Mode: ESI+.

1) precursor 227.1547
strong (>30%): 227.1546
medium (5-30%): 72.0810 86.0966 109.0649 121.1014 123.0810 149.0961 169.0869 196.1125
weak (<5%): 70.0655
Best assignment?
Ion C15H19N2+, likely [M+H]+ of C15H18N2; structure open. Observed at 169 s.

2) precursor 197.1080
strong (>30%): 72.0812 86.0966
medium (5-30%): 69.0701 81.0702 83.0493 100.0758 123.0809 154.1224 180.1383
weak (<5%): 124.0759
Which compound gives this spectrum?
Best ion formula, uncertain: C13H13N2+. This ion alone may not settle the call. Observed at 182 s.

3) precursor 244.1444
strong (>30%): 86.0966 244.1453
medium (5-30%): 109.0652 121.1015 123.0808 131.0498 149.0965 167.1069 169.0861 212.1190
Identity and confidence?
Losses from the precursor: CH4O to 212.1190. Formula candidates: C14H18N3O+, score 0.80. If right, neutral C14H17N3O, [M+H]+. If C14H18N3O+: peaks explained: 212.1190 C13H14N3+, 149.0965 C10H13O+, 131.0498 C9H7O+, 123.0808 C8H11O+, 121.1015 C9H13+, 109.0652 C7H9O+, 86.0966 C5H12N+. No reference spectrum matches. Observed at 173 s.

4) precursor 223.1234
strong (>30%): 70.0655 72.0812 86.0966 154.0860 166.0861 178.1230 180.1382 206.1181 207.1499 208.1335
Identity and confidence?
Best ion formula, uncertain: C15H15N2+. Much of the strong signal is not assigned to this ion. Observed at 183 s.

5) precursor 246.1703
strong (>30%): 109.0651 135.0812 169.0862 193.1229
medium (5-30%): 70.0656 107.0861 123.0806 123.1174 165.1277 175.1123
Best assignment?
Formula candidates: C12H24NO4+, score 0.89. If C12H24NO4+: fragments: 193.1229 C12H17O2+, 175.1123 C12H15O+, 169.0862 C9H13O3+, 165.1277 C11H17O+, 135.0812 C9H11O+, 123.1174 C9H15+, 123.0806 C8H11O+, 109.0651 C7H9O+, 107.0861 C8H11+, 70.0656 C4H8N+. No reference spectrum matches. Observed at 181 s.

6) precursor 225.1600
strong (>30%): 225.1604 [C12H21N2O2+ precursor]
medium (5-30%): 70.0656 [C4H8N+] 72.0810 [C4H10N+] 73.0652 [C4H9O+] 99.0807 [C6H11O+] 100.0757 [C5H10NO+] 125.0713 [C6H9N2O+] 165.0913 [C10H13O2+] 180.1023 [C10H14NO2+] 207.1131
Which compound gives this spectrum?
Ion C12H21N2O2+, likely [M+H]+ of C12H20N2O2; structure open. Observed at 170 s.

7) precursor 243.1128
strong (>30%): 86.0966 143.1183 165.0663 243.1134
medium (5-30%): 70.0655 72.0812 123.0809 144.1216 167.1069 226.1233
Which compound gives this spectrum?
Best ion formula, uncertain: C14H15N2O2+. Observed at 169 s.

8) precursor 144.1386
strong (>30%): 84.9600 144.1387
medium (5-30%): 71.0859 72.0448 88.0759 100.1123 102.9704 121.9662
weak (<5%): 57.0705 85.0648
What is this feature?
Ion C8H18NO+, likely [M+H]+ of C8H17NO; structure open. Observed at 177 s.

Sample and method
Species: Homo sapiens
MS platform: Q Exactive
This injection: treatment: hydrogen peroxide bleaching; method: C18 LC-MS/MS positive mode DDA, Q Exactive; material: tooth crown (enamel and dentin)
Project: phase 3 300 human teeth samples
